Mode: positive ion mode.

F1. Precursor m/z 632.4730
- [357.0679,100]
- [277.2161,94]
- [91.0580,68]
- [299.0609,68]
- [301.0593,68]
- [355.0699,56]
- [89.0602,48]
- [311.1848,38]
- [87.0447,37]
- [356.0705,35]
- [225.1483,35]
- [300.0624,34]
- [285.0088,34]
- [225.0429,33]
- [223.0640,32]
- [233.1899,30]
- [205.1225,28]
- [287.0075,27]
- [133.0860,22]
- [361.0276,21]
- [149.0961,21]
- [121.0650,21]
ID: Composition C34H66NO9+; not identified further. A better scan would help confirm this. Elutes at 11.0 min.

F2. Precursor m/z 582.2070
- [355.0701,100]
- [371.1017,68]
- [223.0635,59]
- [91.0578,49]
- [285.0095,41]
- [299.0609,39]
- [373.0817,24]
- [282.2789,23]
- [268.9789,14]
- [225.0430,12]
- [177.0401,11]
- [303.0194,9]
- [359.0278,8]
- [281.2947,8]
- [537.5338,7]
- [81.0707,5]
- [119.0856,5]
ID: Reads as siloxane background ion. Elutes at 11.2 min.

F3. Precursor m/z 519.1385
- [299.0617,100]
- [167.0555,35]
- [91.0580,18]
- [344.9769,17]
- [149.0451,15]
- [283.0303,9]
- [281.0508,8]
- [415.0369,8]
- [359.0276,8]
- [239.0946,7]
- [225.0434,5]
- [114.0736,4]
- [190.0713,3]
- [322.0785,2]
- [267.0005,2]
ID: Reads as siloxane background ion. Elutes at 11.2 min.

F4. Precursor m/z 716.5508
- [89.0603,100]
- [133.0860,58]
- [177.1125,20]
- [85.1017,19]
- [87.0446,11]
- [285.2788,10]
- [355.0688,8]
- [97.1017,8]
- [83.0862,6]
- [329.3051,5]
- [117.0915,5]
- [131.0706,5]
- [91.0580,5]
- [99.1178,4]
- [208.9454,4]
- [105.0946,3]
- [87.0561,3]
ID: [M+NH4]+ of C36H74O12; a weak lead is CCCCCCCCCCCCCCOCCOCCOCCOCCOCCOCCOCCOCCOCCOCCOCCO or something close to it. Elutes at 11.3 min.
Peak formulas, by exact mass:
- 83.0862: C6H11+
- 85.1017: C6H13+
- 87.0446: C4H7O2+
- 89.0603: C4H9O2+
- 97.1017: C7H13+
- 99.1178: C7H15+
- 117.0915: C6H13O2+
- 131.0706: C6H11O3+
- 133.0860: C6H13O3+
- 177.1125: C8H17O4+
- 285.2788: C18H37O2+
- 329.3051: C20H41O3+
Possible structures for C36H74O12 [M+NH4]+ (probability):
- CCCCCCCCCCCCCCOCCOCCOCCOCCOCCOCCOCCOCCOCCOCCOCCO: 69%
- something else: 31%

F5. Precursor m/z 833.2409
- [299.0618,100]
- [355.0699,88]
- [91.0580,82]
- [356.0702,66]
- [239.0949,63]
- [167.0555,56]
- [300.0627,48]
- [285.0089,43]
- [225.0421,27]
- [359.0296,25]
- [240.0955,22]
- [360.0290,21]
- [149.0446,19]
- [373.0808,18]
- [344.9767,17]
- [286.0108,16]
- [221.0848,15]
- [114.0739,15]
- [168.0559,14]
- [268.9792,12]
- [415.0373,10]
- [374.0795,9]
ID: Reads as siloxane background ion. Elutes at 11.5 min.

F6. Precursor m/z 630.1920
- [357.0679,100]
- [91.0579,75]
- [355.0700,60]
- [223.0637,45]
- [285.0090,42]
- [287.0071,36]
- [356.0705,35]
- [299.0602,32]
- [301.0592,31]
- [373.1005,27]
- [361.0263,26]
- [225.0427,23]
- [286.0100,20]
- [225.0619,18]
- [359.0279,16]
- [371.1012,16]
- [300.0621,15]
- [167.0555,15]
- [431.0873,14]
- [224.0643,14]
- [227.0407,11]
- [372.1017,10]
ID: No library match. Formula: undetermined. Elutes at 11.5 min.

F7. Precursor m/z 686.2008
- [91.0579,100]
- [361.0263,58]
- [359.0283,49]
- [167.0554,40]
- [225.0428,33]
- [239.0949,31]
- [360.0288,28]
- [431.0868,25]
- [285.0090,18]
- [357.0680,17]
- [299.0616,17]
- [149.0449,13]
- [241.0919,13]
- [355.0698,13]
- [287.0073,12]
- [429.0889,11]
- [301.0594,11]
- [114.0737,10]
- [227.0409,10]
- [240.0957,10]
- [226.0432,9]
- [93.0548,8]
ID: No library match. Formula: undetermined. Small ions: 149.0449 C5H9O5+, 93.0548 C3H9O3+. Elutes at 11.6 min.

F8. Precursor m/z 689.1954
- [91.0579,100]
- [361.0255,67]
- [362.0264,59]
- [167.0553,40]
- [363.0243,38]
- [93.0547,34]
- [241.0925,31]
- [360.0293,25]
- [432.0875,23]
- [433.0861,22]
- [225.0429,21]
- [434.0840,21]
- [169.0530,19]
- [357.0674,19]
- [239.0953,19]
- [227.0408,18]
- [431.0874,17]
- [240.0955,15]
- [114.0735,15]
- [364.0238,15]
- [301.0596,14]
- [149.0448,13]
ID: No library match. Formula: undetermined. Small ions: 149.0448 C5H9O5+, 93.0547 C3H9O3+. Elutes at 11.7 min.

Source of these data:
Instrument: Q Exactive
Sample: method: acidic mobile phase; run type: pooled QC
Data set: 2D-DOM I
